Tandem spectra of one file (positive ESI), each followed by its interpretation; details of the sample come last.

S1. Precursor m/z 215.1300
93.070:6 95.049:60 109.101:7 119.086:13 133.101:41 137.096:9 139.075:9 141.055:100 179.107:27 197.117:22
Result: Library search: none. No confident formula. Low-mass fragments fit 137.096 C9H13O+, 109.101 C8H13+, 93.070 C7H9+. Elutes at 2.5 min.

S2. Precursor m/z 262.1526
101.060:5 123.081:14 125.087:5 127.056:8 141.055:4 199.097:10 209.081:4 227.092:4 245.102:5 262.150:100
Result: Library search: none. No confident formula. Low-mass fragments fit 123.081 C8H11O+, 101.060 C5H9O2+. Elutes at 3.2 min.

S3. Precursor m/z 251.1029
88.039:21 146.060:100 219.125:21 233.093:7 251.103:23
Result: Likely formula C12H14N2O4 ([M+H]+, ion C12H15N2O4+). (p = 0.78). Elutes at 2.1 min.
Ranked candidates for C12H14N2O4 [M+H]+: COC(=O)C(N)CC1(O)C(=O)Nc2ccccc21 (in silico): 0.10; none of these: 0.90
Peak assignments: 88.039 C3H6NO2+; 146.060 C9H8NO+; 233.093 C12H13N2O3+ (H2O lost); 251.103 C12H15N2O4+ precursor

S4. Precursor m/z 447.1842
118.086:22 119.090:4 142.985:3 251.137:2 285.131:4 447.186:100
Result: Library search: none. No confident formula. Mass differences fit C6H10O5 to 285.131. Low-mass fragments fit 118.086 C5H12NO2+. Elutes at 3.2 min.

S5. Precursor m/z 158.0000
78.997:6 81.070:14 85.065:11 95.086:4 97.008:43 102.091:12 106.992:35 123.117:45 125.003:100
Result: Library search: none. No confident formula. Elutes at 3.0 min.

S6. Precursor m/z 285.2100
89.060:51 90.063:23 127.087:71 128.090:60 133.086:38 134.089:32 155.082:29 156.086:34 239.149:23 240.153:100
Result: Best ion formula, uncertain: C12H30NO6+. What was isolated is the M+1 isotope of that ion. Elutes at 2.4 min.

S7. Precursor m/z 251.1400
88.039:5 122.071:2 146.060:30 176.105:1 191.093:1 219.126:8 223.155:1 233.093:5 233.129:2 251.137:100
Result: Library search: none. Candidate ion formulas, none certain: C13H19N2O3+, score 0.66. If right, neutral C13H18N2O3, [M+H]+. Assuming C13H19N2O3+: peaks explained: 233.129 C13H17N2O2+, 146.060 C9H8NO+, 88.039 C3H6NO2+. Elutes at 2.2 min.

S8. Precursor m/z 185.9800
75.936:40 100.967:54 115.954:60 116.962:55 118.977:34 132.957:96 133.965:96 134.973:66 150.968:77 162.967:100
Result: Likely inorganic or metal-containing ion. (p = 0.80). Elutes at 0.6 min.

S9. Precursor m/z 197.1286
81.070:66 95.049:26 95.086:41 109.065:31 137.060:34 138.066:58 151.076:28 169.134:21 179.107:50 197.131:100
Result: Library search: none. No confident formula. Mass differences fit CO to 169.134. Low-mass fragments fit 169.134 C9H17N2O+, 151.076 C9H11O2+, 138.066 C6H8N3O+, 137.060 C8H9O2+, 109.065 C7H9O+, 95.086 C7H11+, 95.049 C6H7O+, 81.070 C6H9+. Elutes at 3.1 min.

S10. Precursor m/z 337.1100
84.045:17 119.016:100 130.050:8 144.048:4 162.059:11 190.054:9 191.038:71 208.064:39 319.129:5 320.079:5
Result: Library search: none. No confident formula. Low-mass fragments fit 130.050 C5H8NO3+, 84.045 C4H6NO+. Possible markers: 84.045 (glutamate or glutamine fragment). Elutes at 1.7 min.

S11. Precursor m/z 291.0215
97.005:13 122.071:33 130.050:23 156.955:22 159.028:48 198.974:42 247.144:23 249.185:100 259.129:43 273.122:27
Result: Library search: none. No confident formula. Elutes at 0.6 min.

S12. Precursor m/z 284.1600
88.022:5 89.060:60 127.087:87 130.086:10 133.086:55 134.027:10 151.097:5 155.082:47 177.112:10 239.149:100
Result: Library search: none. No confident formula. Low-mass fragments fit 155.082 C7H11N2O2+, 133.086 C6H13O3+, 130.086 C6H12NO2+, 127.087 C6H11N2O+, 89.060 C4H9O2+. Possible markers: 133.086 (polyethylene glycol unit), 89.060 (polyethylene glycol unit). Elutes at 2.4 min.

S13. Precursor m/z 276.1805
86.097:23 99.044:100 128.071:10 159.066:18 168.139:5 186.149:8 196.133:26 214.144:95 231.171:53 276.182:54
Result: Best ion formula, uncertain: C13H26NO5+. (p = 0.60). Elutes at 2.3 min.
Peak assignments: 86.097 C5H12N+; 99.044 C5H7O2+; 128.071 C6H10NO2+; 159.066 C7H11O4+; 168.139 C10H18NO+; 186.149 C10H20NO2+ (C3H6O3 lost); 196.133 C11H18NO2+ (C2H8O3 lost); 214.144 C11H20NO3+ (C2H6O2 lost); 276.182 C13H26NO5+ precursor

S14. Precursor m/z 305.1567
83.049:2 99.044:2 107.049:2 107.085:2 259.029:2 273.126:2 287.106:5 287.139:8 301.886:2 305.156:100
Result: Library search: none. No confident formula. Low-mass fragments fit 107.085 C8H11+, 107.049 C7H7O+, 99.044 C5H7O2+, 83.049 C5H7O+. Elutes at 2.9 min.

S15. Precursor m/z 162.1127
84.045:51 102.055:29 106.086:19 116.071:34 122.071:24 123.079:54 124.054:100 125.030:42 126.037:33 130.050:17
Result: Best ion formula, uncertain: C7H16NO3+. Some main peaks are unassigned, so the spectrum may be mixed. Elutes at 0.6 min.

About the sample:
Species: Pseudo-nitzschia multiseries
Acquired on: Q-Exactive
Material: culture dissolved organic matter
Extract: unfiltered
Project: Pseudonitzschia Metabolomes
